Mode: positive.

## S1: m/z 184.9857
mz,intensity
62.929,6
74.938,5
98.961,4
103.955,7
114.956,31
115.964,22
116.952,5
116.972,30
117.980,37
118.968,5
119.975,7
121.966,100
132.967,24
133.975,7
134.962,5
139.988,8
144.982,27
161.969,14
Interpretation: Reads as inorganic or metal-containing ion. It comes off at 429 s.

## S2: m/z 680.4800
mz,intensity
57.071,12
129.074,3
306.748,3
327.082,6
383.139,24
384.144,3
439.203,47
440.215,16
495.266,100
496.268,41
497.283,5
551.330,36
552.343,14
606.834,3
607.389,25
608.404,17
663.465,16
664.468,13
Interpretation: [M+NH4]+ of C42H63O4P, probably Tris(2,4-di-tert-butylphenyl)phosphate, CC(C)(C)c1ccc(OP(=O)(Oc2ccc(C(C)(C)C)cc2C(C)(C)C)Oc2ccc(C(C)(C)C)cc2C(C)(C)C)c(C(C)(C)C)c1. Class: Organic phosphoric acids and derivatives. It comes off at 434 s.
Possible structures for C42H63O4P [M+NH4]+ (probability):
- Tris(2,4-di-tert-butylphenyl)phosphate, CC(C)(C)c1ccc(OP(=O)(Oc2ccc(C(C)(C)C)cc2C(C)(C)C)Oc2ccc(C(C)(C)C)cc2C(C)(C)C)c(C(C)(C)C)c1: 0.83
- none of these: 0.17

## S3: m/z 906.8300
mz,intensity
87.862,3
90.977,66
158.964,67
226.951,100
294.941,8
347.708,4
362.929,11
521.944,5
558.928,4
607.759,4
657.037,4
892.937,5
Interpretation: Likely salt cluster ion: C13H9O22F6Na12+. A better scan would help confirm this. It comes off at 424 s.

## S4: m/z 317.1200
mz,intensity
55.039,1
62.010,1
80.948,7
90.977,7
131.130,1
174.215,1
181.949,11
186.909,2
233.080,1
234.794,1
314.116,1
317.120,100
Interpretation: Ion formula probably C12H22NaO8+. This ion alone may not settle the call. It comes off at 432 s.

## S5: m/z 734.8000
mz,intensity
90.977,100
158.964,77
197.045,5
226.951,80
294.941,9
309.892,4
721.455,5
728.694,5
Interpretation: Likely salt cluster ion: C8H4O10Cl2F12Na6K+. It comes off at 428 s.

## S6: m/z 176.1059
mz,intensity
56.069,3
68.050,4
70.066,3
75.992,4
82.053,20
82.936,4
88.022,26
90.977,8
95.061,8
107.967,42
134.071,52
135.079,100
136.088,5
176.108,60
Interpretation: Ion formula probably C11H14NO+. It comes off at 425 s.

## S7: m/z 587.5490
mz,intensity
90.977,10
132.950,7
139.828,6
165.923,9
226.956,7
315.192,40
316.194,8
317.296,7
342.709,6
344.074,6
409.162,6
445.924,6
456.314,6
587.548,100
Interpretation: Composition C36H72N2NaO2+; not identified further. This ion alone may not settle the call. It comes off at 433 s.

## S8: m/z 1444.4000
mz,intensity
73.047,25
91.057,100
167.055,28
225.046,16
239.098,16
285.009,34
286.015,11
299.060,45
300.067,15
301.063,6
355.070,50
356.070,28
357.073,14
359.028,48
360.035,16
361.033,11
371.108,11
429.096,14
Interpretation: Reads as siloxane background ion. It comes off at 430 s.

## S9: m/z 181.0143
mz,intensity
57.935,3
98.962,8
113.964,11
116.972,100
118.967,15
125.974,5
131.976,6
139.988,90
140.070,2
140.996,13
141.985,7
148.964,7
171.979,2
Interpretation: Reads as inorganic or metal-containing ion. It comes off at 432 s.

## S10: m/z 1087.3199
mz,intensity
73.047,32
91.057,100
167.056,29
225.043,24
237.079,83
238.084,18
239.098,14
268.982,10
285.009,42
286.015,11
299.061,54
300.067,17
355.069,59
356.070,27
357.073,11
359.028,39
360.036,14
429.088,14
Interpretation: Reads as siloxane background ion. It comes off at 438 s.

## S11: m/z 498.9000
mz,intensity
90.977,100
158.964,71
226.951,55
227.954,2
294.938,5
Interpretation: Likely salt cluster ion: C7H3O10F6Na6+. It comes off at 438 s.

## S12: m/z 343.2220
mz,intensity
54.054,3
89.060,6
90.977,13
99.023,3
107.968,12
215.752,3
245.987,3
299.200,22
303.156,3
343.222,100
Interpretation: Ion formula probably C20H32NaO3+. A better scan would help confirm this. It comes off at 426 s.

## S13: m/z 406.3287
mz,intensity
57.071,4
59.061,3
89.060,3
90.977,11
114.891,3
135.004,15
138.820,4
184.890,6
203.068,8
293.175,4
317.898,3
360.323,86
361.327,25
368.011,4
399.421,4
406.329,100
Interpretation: Mass differences fit CH2O2 to 360.323. [M+H]+ of C25H43NO3; a weak lead is 2-(hexadecylamino)-3-(4-hydroxyphenyl)propanoic acid, CCCCCCCCCCCCCCCCNC(Cc1ccc(O)cc1)C(=O)O or something close to it. A better scan would help confirm this. It comes off at 430 s.
Possible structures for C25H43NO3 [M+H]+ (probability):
- 2-(hexadecylamino)-3-(4-hydroxyphenyl)propanoic acid, CCCCCCCCCCCCCCCCNC(Cc1ccc(O)cc1)C(=O)O: 0.53
- 2-amino-3-(4-hexadecoxyphenyl)propanoic acid, CCCCCCCCCCCCCCCCOc1ccc(CC(N)C(=O)O)cc1: 0.03
- none of these: 0.44

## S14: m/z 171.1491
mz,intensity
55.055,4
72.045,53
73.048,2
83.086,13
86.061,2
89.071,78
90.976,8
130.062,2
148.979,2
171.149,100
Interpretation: Likely formula C9H18N2O ([M+H]+, ion C9H19N2O+). It comes off at 431 s.
Possible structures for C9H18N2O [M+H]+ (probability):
- 3-Cyclohexyl-1,1-dimethylurea, CN(C)C(=O)NC1CCCCC1: 0.28
- none of these: 0.72

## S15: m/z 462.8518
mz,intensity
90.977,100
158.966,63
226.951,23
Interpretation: Likely salt cluster ion: C4H8O10Cl2Na6K+. It comes off at 430 s.

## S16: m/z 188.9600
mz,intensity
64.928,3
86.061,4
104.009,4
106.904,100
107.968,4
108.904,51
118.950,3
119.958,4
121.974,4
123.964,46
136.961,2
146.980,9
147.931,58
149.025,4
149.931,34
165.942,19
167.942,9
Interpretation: Reads as inorganic or metal-containing ion. It comes off at 433 s.

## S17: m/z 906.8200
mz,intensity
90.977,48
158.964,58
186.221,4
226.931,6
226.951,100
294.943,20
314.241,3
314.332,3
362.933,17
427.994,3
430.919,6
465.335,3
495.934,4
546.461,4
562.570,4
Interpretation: Likely salt cluster ion: C13H9O22F6Na12+. A better scan would help confirm this. It comes off at 435 s.

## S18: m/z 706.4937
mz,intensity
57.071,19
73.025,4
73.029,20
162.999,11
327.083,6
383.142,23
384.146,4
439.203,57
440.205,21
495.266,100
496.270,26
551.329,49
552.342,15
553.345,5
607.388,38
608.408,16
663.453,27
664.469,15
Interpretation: Unknown. It comes off at 436 s.

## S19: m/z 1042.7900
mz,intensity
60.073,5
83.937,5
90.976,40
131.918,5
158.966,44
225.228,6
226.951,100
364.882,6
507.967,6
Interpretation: Likely salt cluster ion: C15H11O26F6Na14+. It comes off at 440 s.

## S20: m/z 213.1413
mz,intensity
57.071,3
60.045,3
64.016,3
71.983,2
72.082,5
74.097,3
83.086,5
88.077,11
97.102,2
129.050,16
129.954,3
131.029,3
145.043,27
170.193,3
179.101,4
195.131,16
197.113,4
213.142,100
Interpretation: Mass differences fit H2O to 195.131. It comes off at 434 s.

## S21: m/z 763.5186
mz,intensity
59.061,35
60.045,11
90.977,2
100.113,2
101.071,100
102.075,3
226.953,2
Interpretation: Not annotated. It comes off at 437 s.

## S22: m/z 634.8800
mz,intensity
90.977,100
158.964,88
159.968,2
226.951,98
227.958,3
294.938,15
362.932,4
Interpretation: Reads as inorganic or metal-containing ion. It comes off at 437 s.

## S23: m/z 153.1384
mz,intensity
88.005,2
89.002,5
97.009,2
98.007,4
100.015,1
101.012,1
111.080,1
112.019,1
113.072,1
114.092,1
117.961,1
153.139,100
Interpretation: Ion formula probably C9H17N2+. This ion alone may not settle the call. It comes off at 427 s.

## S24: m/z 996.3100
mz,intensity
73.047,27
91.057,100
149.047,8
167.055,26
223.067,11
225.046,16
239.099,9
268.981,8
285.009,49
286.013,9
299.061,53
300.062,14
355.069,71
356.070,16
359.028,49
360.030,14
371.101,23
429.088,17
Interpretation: Reads as siloxane background ion. It comes off at 433 s.

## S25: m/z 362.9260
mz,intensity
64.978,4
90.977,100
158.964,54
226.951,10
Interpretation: Likely salt cluster ion: C5H5O10Na6+. It comes off at 427 s.

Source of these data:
Instrument: Q Exactive
Run type: blank
Method: C18 RP-UHPLC, positive mode, Q Exactive
Project: ONR HumanStudy
